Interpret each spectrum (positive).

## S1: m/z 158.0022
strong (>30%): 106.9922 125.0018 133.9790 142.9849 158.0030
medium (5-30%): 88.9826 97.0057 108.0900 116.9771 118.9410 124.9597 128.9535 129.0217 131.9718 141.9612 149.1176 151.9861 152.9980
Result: Reads as inorganic or metal-containing ion. A better scan would help confirm this. Estimated probability 0.78. tR 0.7 min.

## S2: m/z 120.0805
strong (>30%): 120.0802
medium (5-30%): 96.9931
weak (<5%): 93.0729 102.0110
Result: Ion formula C8H10N+; adduct and structure open. A better scan would help confirm this. tR 0.7 min.

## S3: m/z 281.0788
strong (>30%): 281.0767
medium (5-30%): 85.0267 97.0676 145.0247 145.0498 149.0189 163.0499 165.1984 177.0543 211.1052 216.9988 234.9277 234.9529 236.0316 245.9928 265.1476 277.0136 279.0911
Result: Ion formula C15H14NaO4+; adduct and structure open. Another ion of the same compound would help confirm this. tR 0.6 min.

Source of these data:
Species: Citrus sinensis
Mass spectrometer: maXis 4G
Preparation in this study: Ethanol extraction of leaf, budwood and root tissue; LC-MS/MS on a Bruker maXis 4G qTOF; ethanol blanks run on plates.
Sample: setting: orchard grove; genotype: rootstock Sour Orange; disease rating: 1; material: Budwood; health: Non-Survivor; strain: Parson Brown scion; extract: ethanol
Dataset: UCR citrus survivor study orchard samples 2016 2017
